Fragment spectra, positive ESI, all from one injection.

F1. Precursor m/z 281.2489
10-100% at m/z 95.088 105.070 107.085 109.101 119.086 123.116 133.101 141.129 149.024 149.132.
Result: The ion is C18H33O2+. (p = 0.93). Observed at 10.6 min.
Peak formulas, by exact mass: 149.132 C11H17+; 141.129 C9H17O+; 133.101 C10H13+; 123.116 C9H15+; 119.086 C9H11+; 109.101 C8H13+; 107.085 C8H11+; 105.070 C8H9+

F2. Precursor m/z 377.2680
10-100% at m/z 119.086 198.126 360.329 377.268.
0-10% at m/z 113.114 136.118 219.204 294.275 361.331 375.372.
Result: The ion is C21H38NaO4+. Another ion of the same compound would help confirm this. Observed at 10.8 min.

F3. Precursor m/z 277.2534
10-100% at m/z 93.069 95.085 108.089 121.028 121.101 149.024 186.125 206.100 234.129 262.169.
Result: Ion formula probably C19H33O+. Much of the strong signal is not assigned to this ion. Observed at 10.9 min.

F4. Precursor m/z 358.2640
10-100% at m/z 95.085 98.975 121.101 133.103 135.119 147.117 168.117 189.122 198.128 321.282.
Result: By mass alone: 135.119 C10H15+. Observed at 10.9 min.

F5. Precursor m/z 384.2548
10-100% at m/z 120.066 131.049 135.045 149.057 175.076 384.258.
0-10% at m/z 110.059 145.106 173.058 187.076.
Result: Likely guineensine, CC(C)CNC(=O)C=CC=CCCCCCCC=Cc1ccc2c(c1)OCO2 or a close isomer (C24H33NO3, [M+H]+). Class: Benzodioxoles. (p = 0.88). Observed at 10.9 min.
Peak formulas, by exact mass: 384.258 C24H34NO3+ (precursor); 187.076 C12H11O2+; 175.076 C11H11O2+; 135.045 C8H7O2+; 131.049 C9H7O+; 120.066 C4H10NO3+; 110.059 C6H8NO+
Possible structures for C24H33NO3 [M+H]+ (probability): guineensine, CC(C)CNC(=O)C=CC=CCCCCCCC=Cc1ccc2c(c1)OCO2, p=0.26; CCC(C)NC(=O)C=CC=CCCCCCCC=Cc1ccc2c(c1)OCO2, p=0.08; CC(C)CCNC(=O)C=CC=CCCCCCC=Cc1ccc2c(c1)OCO2, p=0.03; none of these, p=0.63

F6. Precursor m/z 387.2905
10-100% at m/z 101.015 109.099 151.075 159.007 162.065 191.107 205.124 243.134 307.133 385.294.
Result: Ion formula probably C25H39O3+. A better scan would help confirm this. Much of the strong signal is not assigned to this ion. Observed at 11.0 min.

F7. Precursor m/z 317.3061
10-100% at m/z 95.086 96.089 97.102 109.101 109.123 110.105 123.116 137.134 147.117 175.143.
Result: Ion formula probably C19H41O3+. (p = 0.57). Observed at 11.1 min.
Peak formulas, by exact mass: 137.134 C10H17+; 123.116 C9H15+; 109.101 C8H13+; 97.102 C7H13+; 95.086 C7H11+

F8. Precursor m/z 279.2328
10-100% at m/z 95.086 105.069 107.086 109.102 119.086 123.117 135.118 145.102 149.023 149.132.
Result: Likely the lipid FA 18:3 (C18H30O2, [M+H]+). (p = 0.76). Observed at 11.1 min.
Peak formulas, by exact mass: 149.132 C11H17+; 145.102 C11H13+; 135.118 C10H15+; 123.117 C9H15+; 119.086 C9H11+; 109.102 C8H13+; 107.086 C8H11+; 105.069 C8H9+; 95.086 C7H11+

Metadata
Organisms in the study include: Homo sapiens, Rattus norvegicus
Acquired on: maXis
Preparation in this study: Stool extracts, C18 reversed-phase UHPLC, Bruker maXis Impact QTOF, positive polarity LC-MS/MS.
This injection: method: C18 RP-UHPLC, positive mode, Bruker maXis Impact; material: stool
Study: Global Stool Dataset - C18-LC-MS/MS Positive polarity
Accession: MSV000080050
